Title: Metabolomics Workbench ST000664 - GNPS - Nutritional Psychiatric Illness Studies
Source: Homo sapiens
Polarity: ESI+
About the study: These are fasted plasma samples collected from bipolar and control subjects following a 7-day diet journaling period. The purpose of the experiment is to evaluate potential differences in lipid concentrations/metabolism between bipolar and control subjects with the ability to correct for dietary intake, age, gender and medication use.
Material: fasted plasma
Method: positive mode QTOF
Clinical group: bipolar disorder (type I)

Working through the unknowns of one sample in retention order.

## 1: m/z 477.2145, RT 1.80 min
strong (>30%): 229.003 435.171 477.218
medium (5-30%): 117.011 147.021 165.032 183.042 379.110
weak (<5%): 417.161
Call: Losses from the precursor: C3H6 to 435.171. Ion formula probably C22H39O7P2+. Class: Benzene and substituted derivatives. Confidence 0.74.

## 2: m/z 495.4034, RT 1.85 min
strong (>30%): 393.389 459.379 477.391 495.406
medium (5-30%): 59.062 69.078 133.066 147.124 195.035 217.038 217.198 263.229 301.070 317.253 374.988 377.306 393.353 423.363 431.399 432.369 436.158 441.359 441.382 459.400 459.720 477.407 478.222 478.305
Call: Ion formula probably C30H55O5+.

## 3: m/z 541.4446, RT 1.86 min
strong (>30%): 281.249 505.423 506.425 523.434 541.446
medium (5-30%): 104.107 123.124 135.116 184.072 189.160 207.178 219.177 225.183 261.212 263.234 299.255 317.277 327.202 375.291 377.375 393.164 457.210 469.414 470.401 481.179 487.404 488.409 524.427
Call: Ion formula probably C32H61O6+. Confidence 0.76.

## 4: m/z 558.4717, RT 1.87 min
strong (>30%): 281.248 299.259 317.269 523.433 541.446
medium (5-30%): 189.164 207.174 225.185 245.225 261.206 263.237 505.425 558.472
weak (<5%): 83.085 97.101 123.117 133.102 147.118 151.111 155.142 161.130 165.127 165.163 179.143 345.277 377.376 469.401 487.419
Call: Losses from the precursor: NH3 to 541.446. Ion formula probably C32H64NO6+. Confidence 0.89.

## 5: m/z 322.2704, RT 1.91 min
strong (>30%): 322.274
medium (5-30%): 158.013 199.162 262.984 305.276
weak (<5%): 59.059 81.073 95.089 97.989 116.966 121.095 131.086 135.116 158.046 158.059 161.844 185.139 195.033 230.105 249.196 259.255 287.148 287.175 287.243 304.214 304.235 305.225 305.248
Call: No confident formula. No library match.

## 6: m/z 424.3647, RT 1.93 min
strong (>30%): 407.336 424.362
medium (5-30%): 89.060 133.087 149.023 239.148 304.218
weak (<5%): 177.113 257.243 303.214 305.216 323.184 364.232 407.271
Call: [M+NH4]+ of C22H46O6; probably Laureth-5, CCCCCCCCCCCCOCCOCCOCCOCCOCCO or a near isomer. Class: Organooxygen compounds. Confidence 0.71.
Structure candidates for C22H46O6 [M+NH4]+, most likely first: 71% Laureth-5, CCCCCCCCCCCCOCCOCCOCCOCCOCCO | 4% CCCCCCCCCCC(C)OCCOCCOCCOCCOCCO | 25% something else

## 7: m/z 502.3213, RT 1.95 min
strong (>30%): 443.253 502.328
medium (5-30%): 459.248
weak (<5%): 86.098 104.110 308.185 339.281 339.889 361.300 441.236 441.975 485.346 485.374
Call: Likely the lipid LPC O-16:1 (C24H50NO6P, [M+Na]+). Confidence 0.81.

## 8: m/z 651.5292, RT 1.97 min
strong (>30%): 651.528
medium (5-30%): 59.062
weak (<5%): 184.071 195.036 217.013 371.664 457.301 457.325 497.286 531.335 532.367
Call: Composition C38H71N2O6+; not identified further. Another ion of the same compound would help confirm this.

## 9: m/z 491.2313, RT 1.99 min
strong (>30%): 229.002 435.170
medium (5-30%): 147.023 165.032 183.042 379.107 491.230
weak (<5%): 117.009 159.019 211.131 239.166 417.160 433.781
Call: Losses from the precursor: C4H8 to 435.170. Ion formula probably C23H41O7P2+. Class: Benzene and substituted derivatives. Confidence 0.59.

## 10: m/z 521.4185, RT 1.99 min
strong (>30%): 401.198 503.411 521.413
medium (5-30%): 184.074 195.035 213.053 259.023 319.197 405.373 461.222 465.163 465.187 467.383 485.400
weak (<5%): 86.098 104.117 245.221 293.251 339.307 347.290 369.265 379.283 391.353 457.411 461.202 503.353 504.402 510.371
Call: Losses from the precursor: H2O to 503.411, 2 H2O to 485.400. No confident formula. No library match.

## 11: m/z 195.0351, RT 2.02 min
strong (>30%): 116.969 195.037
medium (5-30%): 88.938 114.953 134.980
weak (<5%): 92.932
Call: Likely inorganic or metal-containing ion. Confidence 0.80.

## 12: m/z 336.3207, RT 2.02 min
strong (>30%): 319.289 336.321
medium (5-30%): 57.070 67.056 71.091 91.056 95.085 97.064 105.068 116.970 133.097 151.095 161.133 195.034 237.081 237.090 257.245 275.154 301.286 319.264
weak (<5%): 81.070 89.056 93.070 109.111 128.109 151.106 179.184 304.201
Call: Losses from the precursor: H2O + NH3 to 301.286. By mass alone: 133.097 C5H13N2O2+, 95.085 C7H11+, 57.070 C4H9+. No confident formula. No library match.

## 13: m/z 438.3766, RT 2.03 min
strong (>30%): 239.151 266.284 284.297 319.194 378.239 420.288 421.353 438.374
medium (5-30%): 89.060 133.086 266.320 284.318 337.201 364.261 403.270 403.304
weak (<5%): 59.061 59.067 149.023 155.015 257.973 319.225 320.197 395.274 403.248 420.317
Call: Losses from the precursor: NH3 to 421.353. Composition C23H52NO6+; not identified further. A better scan would help confirm this.

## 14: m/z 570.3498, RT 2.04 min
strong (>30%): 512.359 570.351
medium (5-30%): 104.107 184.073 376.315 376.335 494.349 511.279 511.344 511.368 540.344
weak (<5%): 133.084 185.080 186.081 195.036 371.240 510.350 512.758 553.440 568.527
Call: Losses from the precursor: C3H9N to 511.279. Composition C28H54NNaO7P+; not identified further. A better scan would help confirm this.

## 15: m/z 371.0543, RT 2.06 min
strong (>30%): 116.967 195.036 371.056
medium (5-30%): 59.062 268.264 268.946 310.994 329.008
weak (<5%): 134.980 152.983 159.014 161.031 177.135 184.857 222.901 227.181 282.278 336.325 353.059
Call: Likely metal adduct ion. Confidence 0.78.

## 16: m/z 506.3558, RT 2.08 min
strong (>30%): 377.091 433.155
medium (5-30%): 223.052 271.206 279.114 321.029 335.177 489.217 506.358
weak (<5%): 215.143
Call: Ion formula probably C26H53NO6P+. Much of the strong signal is not assigned to this ion.

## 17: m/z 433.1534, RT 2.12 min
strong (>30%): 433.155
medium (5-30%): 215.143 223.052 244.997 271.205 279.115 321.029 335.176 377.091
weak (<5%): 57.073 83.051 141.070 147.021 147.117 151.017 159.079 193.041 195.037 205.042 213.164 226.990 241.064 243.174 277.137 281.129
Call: Losses from the precursor: C4H8 to 377.091. By mass alone: 147.117 C11H15+. No confident formula. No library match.

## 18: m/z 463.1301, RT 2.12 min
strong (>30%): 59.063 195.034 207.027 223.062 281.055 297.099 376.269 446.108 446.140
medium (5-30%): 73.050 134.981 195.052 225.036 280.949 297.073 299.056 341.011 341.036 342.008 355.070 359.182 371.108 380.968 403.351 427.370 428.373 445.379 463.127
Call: Losses from the precursor: NH3 to 446.108. Ion formula probably C23H22F3N2O3S+. A better scan would help confirm this.

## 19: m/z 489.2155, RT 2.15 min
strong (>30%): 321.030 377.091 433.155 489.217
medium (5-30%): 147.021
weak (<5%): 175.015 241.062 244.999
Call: Losses from the precursor: C4H8 to 433.155. Ion formula probably C23H39O7P2+. Another ion of the same compound would help confirm this. Confidence 0.69.
